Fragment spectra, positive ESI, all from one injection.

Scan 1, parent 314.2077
70.0658(1.00) C4H8N+
72.0815(0.89) C4H10N+
84.0449(0.01)
84.0813(0.03)
86.0970(0.04) C5H12N+
98.0604(0.02)
110.0716(0.05) C5H8N3+
116.0709(0.77) C5H10NO2+
129.1026(0.02)
156.0768(0.01)
169.1336(0.09) C9H17N2O+
171.1492(0.35) C9H19N2O+
197.1285(0.09) C10H17N2O2+
199.1441(0.17) C10H19N2O2+
215.1390(0.65) C10H19N2O3+ loss of C5H9NO
314.2067(0.14) C15H28N3O4+ (precursor)
Call: Tentatively Val-Val-Pro, CC(C)C(N)C(=O)NC(C(=O)N1CCCC1C(=O)O)C(C)C or a related isomer (C15H27N3O4, [M+H]+). Likely class: Carboxylic acids and derivatives. Retention 7.4 min.
Candidates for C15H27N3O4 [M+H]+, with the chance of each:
- Val-Val-Pro, CC(C)C(N)C(=O)NC(C(=O)N1CCCC1C(=O)O)C(C)C (0.59)
- other (0.41)

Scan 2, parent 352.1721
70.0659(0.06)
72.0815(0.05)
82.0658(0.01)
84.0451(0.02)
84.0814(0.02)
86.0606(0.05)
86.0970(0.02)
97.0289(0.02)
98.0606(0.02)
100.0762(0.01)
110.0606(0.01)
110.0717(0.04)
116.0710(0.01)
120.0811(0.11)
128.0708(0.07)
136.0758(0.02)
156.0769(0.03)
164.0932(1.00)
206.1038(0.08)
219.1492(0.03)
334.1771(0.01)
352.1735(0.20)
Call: Low-mass fragments fit 164.0932 C7H10N5+, 128.0708 C6H10NO2+, 120.0811 C8H10N+, 86.0606 C4H8NO+, 72.0815 C4H10N+, 70.0659 C4H8N+. Retention 7.4 min.

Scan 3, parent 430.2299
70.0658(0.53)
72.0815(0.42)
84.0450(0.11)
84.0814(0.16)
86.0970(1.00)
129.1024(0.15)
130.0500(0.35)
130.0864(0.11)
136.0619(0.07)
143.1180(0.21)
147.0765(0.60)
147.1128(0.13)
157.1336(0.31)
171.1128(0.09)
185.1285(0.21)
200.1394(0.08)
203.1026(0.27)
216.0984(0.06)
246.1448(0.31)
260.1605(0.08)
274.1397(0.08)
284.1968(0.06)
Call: Low-mass fragments fit 171.1128 C8H15N2O2+, 157.1336 C8H17N2O+, 147.1128 C6H15N2O2+, 147.0765 C5H11N2O3+, 143.1180 C7H15N2O+, 136.0619 C5H6N5+, 130.0864 C6H12NO2+, 130.0500 C5H8NO3+, 129.1024 C6H13N2O+, 86.0970 C5H12N+, 84.0814 C5H10N+, 84.0450 C4H6NO+, 72.0815 C4H10N+, 70.0658 C4H8N+. Often a marker: 86.0970 (leucine or isoleucine immonium), 84.0814 (lysine or pipecolate immonium), 70.0658 (proline immonium); isomers are possible. Candidate ion formulas, none certain: C18H32N5O7+ 0.13. Retention 7.4 min.

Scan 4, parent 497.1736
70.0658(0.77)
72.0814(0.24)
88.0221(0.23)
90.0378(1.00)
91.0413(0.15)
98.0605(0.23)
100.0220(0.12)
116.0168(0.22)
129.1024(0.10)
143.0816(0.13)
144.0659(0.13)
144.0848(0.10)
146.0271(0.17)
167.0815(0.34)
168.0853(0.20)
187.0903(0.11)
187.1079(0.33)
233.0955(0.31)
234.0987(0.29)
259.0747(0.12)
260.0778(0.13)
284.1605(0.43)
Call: Low-mass fragments fit 167.0815 C8H11N2O2+, 144.0659 C6H10NO3+, 143.0816 C6H11N2O2+, 129.1024 C6H13N2O+, 98.0605 C5H8NO+, 72.0814 C4H10N+, 70.0658 C4H8N+. Often a marker: 70.0658 (proline immonium); isomers are possible. Candidate ion formulas, none certain: C18H33N4O8S2+ 0.09. Retention 7.4 min.

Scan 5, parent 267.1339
70.0658(0.12) C4H8N+
72.0815(0.05) C4H10N+
84.0813(0.12) C5H10N+
86.0970(0.08) C5H12N+
106.0655(0.09) C7H8N+
110.0716(0.92)
129.1024(0.07) C6H13N2O+
136.0757(0.12) C8H10NO+
148.0757(0.31) C9H10NO+
156.0768(0.14)
166.0862(0.18) C9H12NO2+
167.0812(0.06) C8H11N2O2+
181.0971(0.06) C9H13N2O2+ loss of C4H6O2
191.0815(0.25) C10H11N2O2+ loss of C3H8O2
192.0654(0.58) C10H10NO3+ loss of C3H9NO
209.0921(1.00) C10H13N2O3+ loss of C3H6O
210.0761(0.32) C10H12NO4+ loss of C3H7N
223.1560(0.06)
234.0873(0.18)
251.1134(0.11)
251.1495(0.07)
252.0980(0.11)
Call: Tentatively H-Thr-Phe-OH, CC(O)C(N)C(=O)NC(Cc1ccccc1)C(=O)O or a related isomer (C13H18N2O4, [M+H]+). Likely class: Carboxylic acids and derivatives. A better scan would help confirm this. Retention 7.4 min.
Candidates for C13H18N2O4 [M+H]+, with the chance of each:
- H-Thr-Phe-OH, CC(O)C(N)C(=O)NC(Cc1ccccc1)C(=O)O (0.17)
- other (0.83)

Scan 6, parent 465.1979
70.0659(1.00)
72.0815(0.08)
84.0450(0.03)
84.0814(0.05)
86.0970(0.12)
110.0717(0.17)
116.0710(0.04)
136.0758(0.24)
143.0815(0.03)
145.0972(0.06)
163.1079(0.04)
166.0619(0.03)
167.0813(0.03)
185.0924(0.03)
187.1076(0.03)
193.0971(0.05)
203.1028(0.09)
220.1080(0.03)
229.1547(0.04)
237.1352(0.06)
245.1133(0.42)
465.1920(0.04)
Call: Low-mass fragments fit 145.0972 C6H13N2O2+, 136.0758 C8H10NO+, 110.0717 C5H8N3+, 86.0970 C5H12N+, 84.0814 C5H10N+, 72.0815 C4H10N+. Often a marker: 136.0758 (tyrosine immonium), 110.0717 (histidine immonium); isomers are possible. Retention 7.4 min.

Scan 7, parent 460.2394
70.0658(0.24) C4H8N+
72.0815(0.75) C4H10N+
83.0609(0.07) C4H7N2+
84.0450(0.12) C4H6NO+
84.0814(0.12) C5H10N+
86.0970(1.00) C5H12N+
101.0714(0.07) C4H9N2O+
129.1024(0.10) C6H13N2O+
133.0609(0.30) C4H9N2O3+
173.1285(0.07) C8H17N2O2+
182.1289(0.15) C9H16N3O+
183.1129(0.21) C9H15N2O2+
187.1078(0.12) C8H15N2O3+
192.0516(0.07) C7H6N5O2+
200.1395(0.14) C9H18N3O2+
201.1234(0.12) C9H17N2O3+
210.1238(0.07) C10H16N3O2+
215.1031(0.06) C9H15N2O4+
228.1344(0.09) C10H18N3O3+
229.1184(0.19) C10H17N2O4+
232.1291(0.18) C9H18N3O4+
460.2401(0.06) C19H34N5O8+ (precursor)
Call: Likely formula C19H33N5O8 ([M+H]+, ion C19H34N5O8+). Retention 7.5 min.

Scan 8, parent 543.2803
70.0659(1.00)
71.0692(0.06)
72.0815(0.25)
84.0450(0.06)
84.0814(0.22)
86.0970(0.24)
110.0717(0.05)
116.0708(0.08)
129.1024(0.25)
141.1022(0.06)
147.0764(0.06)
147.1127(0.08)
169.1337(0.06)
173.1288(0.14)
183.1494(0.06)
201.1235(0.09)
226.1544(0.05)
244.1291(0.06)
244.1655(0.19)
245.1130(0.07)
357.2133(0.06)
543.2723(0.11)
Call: Low-mass fragments fit 173.1288 C8H17N2O2+, 169.1337 C9H17N2O+, 147.1127 C6H15N2O2+, 147.0764 C5H11N2O3+, 141.1022 C7H13N2O+, 129.1024 C6H13N2O+, 116.0708 C5H10NO2+, 110.0717 C5H8N3+, 86.0970 C5H12N+, 84.0814 C5H10N+, 84.0450 C4H6NO+, 72.0815 C4H10N+, 70.0659 C4H8N+. Often a marker: 86.0970 (leucine or isoleucine immonium), 84.0814 (lysine or pipecolate immonium), 70.0659 (proline immonium); isomers are possible. Retention 7.5 min.

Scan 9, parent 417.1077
70.0658(0.46) C4H8N+
72.0814(1.00) C4H10N+
84.0813(0.09) C5H10N+
86.0970(0.24) C5H12N+
97.0765(0.50) C5H9N2+
108.0685(0.12) C6H8N2+•
126.0374(0.10) C6H8NS+
139.0325(0.09) C6H7N2S+
141.0481(0.11) C6H9N2S+
143.0815(0.93) C6H11N2O2+
152.0164(0.12) C7H6NOS+
167.0273(0.10) C7H7N2OS+
171.1491(0.31)
185.0380(0.32)
185.0920(0.10) C8H13N2O3+
187.1077(0.10) C8H15N2O3+
199.0537(0.15) C8H11N2O2S+
199.1441(0.29)
201.1235(0.08) C9H17N2O3+
217.1181(0.16) C9H17N2O4+
219.1339(0.21)
312.1011(0.21) C13H18N3O4S+
Call: Tentatively O-Carbamoyl-deacetylcephalosporin C, NC(=O)OCC1=C(C(=O)O)N2C(=O)C(NC(=O)CCCC(N)C(=O)O)C2SC1 or a related isomer (C15H20N4O8S, [M+H]+). Likely class: Lactams. Retention 7.5 min.
Candidates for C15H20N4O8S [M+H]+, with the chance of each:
- O-Carbamoyl-deacetylcephalosporin C, NC(=O)OCC1=C(C(=O)O)N2C(=O)C(NC(=O)CCCC(N)C(=O)O)C2SC1 (0.41)
- other (0.59)

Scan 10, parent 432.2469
70.0658(0.52) C4H8N+
72.0815(0.75) C4H10N+
73.0848(0.09)
83.0610(0.09) C4H7N2+
84.0450(0.13) C4H6NO+
84.0814(0.27) C5H10N+
86.0970(1.00) C5H12N+
101.0714(0.13) C4H9N2O+
110.0717(0.86) C5H8N3+
129.1025(0.10) C6H13N2O+
133.0609(0.21) C4H9N2O3+
136.0758(0.10) C8H10NO+
159.1127(0.15) C7H15N2O2+
173.1287(0.10) C8H17N2O2+
176.0817(0.10) C9H10N3O+
187.1077(0.12) C8H15N2O3+
201.1234(0.08) C9H17N2O3+
221.1035(0.11) C10H13N4O2+
246.1434(0.15)
249.0981(0.16) C10H17O7+
267.1092(0.09)
432.2408(0.22) C18H34N5O7+ (precursor)
Call: Best ion formula, uncertain: C18H34N5O7+. A better scan would help confirm this. Retention 7.5 min.

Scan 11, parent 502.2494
70.0658(1.00) C4H8N+
72.0815(0.15) C4H10N+
74.0607(0.04) C3H8NO+
84.0814(0.14) C5H10N+
86.0970(0.31) C5H12N+
101.0714(0.05) C4H9N2O+
110.0716(0.13) C5H8N3+
112.0873(0.04) C5H10N3+
127.0868(0.06) C6H11N2O+
129.1024(0.17) C6H13N2O+
141.1021(0.05) C7H13N2O+
155.0816(0.05) C7H11N2O2+
166.0976(0.05) C8H12N3O+
173.1285(0.24) C8H17N2O2+
183.1492(0.08) C10H19N2O+
187.1442(0.04) C9H19N2O2+
201.1235(0.18) C9H17N2O3+
203.1027(0.43) C8H15N2O4+
215.1390(0.05) C10H19N2O3+
260.1970(0.05) C12H26N3O3+
270.1080(0.05) C11H16N3O5+
302.1339(0.05)
Call: Best ion formula, uncertain: C21H36N5O9+. Retention 7.5 min.

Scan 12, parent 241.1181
70.0659(0.47) C4H8N+
72.0815(0.09) C4H10N+
84.0450(0.41) C4H6NO+
84.0814(0.28) C5H10N+
86.0970(1.00) C5H12N+
91.0548(0.06) C7H7+
102.0555(0.07) C4H8NO2+
102.0918(0.20) C5H12NO+
110.0717(0.06)
116.0708(0.07) C5H10NO2+
120.0811(0.07) C8H10N+
121.0651(0.09) C8H9O+
123.1169(0.06) C9H15+
129.0659(0.07) C5H9N2O2+
129.1024(0.12) C6H13N2O+
130.0500(0.06) C5H8NO3+
130.1061(0.10)
132.1020(0.18) C6H14NO2+
136.0760(0.09) C8H10NO+
197.1286(0.30) C10H17N2O2+ loss of CO2
215.1389(0.07)
225.1591(0.05)
Call: Best ion formula, uncertain: C11H17N2O4+. Retention 7.5 min.

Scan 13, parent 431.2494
70.0658(0.55) C4H8N+
71.0691(0.09)
72.0815(0.29) C4H10N+
84.0813(0.10) C5H10N+
86.0970(0.67) C5H12N+
87.1003(0.17)
110.0716(0.14) C5H8N3+
123.0794(0.09)
143.1180(0.12) C7H15N2O+
144.0809(0.07) C10H10N+
146.0601(0.40) C9H8NO+
147.0639(0.10)
148.0606(0.07) C5H10NO4+
171.1128(0.08) C8H15N2O2+
188.0707(1.00) C11H10NO2+
189.0741(0.31)
205.0973(0.32) C11H13N2O2+
206.1006(0.10)
217.1183(0.19) C9H17N2O4+
218.1217(0.17)
261.1447(0.08) C11H21N2O5+
262.1479(0.13)
Call: Tentatively CCC(C)C(N)C(=O)NC(C)C(=O)NC(C(=O)NC(CCC(=O)O)C(=O)O)C(C)C or a related isomer (C19H34N4O7, [M+H]+). A better scan would help confirm this. Retention 7.5 min.

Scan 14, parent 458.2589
70.0658(1.00) C4H8N+
72.0814(0.13) C4H10N+
84.0813(0.06) C5H10N+
86.0970(0.41) C5H12N+
110.0716(0.09) C5H8N3+
127.0867(0.11) C6H11N2O+
129.1023(0.06) C6H13N2O+
141.1022(0.16) C7H13N2O+
143.1179(0.13) C7H15N2O+
147.0764(0.09) C5H11N2O3+
155.0814(0.29) C7H11N2O2+
169.0971(0.13) C8H13N2O2+
175.1191(0.08) C6H15N4O2+
185.1649(0.06) C10H21N2O+
187.1077(0.12) C8H15N2O3+
226.1186(0.13) C10H16N3O3+
229.1545(0.08) C11H21N2O3+
246.1447(0.08) C10H20N3O4+
268.1655(0.07) C13H22N3O3+
311.2075(0.14)
339.2025(0.11) C16H27N4O4+
441.1403(0.11)
Call: Best ion formula, uncertain: C20H36N5O7+. A better scan would help confirm this. Retention 7.6 min.

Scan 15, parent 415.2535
70.0658(1.00) C4H8N+
72.0815(0.13) C4H10N+
84.0450(0.04) C4H6NO+
84.0814(0.06) C5H10N+
86.0970(0.26) C5H12N+
102.0554(0.04)
110.0716(0.03)
116.0709(0.10) C5H10NO2+
126.0552(0.03)
129.1023(0.03)
141.1022(0.03)
143.1179(0.06) C7H15N2O+
155.0815(0.03)
169.0970(0.03)
187.1076(0.03)
189.0873(0.03)
201.1234(0.03)
203.1027(0.06) C8H15N2O4+
210.0795(0.03)
229.1546(0.13) C11H21N2O3+
231.0972(0.03)
245.1131(0.38) C10H17N2O5+
Call: Likely formula C19H34N4O6 ([M+H]+, ion C19H35N4O6+). Retention 7.6 min.

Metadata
Organism or sample type: Streptomyces clavuligerus
Mass spectrometer: Q Exactive
Extract: methanol
Genotype: nocE overexpression
Project: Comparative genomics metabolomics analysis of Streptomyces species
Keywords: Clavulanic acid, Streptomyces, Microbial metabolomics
